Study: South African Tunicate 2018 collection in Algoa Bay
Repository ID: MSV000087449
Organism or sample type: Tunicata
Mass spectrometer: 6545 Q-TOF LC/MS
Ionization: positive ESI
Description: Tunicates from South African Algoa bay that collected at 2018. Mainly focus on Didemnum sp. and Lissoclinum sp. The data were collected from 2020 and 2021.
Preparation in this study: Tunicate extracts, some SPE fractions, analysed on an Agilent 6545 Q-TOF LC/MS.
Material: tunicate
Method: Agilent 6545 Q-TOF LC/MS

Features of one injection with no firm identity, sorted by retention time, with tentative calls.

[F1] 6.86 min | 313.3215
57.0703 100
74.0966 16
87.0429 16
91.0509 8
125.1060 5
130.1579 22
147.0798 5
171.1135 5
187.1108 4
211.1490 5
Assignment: Likely formula C19H40N2O ([M+H]+, ion C19H41N2O+). (p = 0.73).
Peaks: 130.1579 C8H20N+; 125.1060 C7H13N2+; 74.0966 C4H12N+; 57.0703 C4H9+
Structure candidates for C19H40N2O [M+H]+, most likely first: 1,1-dibutyl-3-decylurea, CCCCCCCCCCNC(=O)N(CCCC)CCCC 21%; none of these 79%

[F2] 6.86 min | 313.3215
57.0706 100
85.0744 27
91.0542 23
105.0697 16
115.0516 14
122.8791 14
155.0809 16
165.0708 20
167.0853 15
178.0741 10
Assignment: Likely formula C19H40N2O ([M+H]+, ion C19H41N2O+). A better scan would help confirm this. (p = 0.71).
Peaks: 105.0697 C8H9+; 91.0542 C7H7+; 57.0706 C4H9+

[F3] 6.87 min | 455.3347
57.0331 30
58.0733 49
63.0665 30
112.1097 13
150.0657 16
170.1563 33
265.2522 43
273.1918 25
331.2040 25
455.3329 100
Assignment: Best ion formula, uncertain: C24H48NaO6+. A better scan would help confirm this.

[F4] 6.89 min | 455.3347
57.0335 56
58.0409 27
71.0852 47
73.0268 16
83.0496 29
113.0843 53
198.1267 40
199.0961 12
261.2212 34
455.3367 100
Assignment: Small ions: 71.0852 C5H11+, 57.0335 C3H5O+.

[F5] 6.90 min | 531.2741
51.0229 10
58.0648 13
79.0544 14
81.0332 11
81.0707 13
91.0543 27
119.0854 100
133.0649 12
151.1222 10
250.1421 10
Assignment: Small ions: 151.1222 C9H15N2+, 119.0854 C9H11+, 91.0543 C7H7+, 81.0332 C5H5O+, 79.0544 C6H7+, 58.0648 C3H8N+, 51.0229 C4H3+. Possible markers: 91.0543 (benzyl or tropylium).

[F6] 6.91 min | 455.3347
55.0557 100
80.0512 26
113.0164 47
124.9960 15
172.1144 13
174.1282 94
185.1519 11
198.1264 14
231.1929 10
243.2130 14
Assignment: Best ion formula, uncertain: C24H48NaO6+. A better scan would help confirm this. Some main peaks are unassigned, so the spectrum may be mixed.

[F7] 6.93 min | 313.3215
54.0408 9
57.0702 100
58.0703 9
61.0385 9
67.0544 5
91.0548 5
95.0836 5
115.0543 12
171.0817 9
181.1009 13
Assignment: Likely formula C19H40N2O ([M+H]+, ion C19H41N2O+). A better scan would help confirm this. (p = 0.71).
Peaks: 91.0548 C7H7+; 67.0544 C5H7+; 57.0702 C4H9+

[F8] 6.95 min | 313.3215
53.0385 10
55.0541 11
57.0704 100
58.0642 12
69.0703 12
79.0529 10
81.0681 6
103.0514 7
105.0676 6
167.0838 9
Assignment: Likely formula C19H40N2O ([M+H]+, ion C19H41N2O+). A better scan would help confirm this. (p = 0.71).
Peaks: 79.0529 C6H7+; 69.0703 C5H9+; 58.0642 C3H8N+; 57.0704 C4H9+; 55.0541 C4H7+; 53.0385 C4H5+
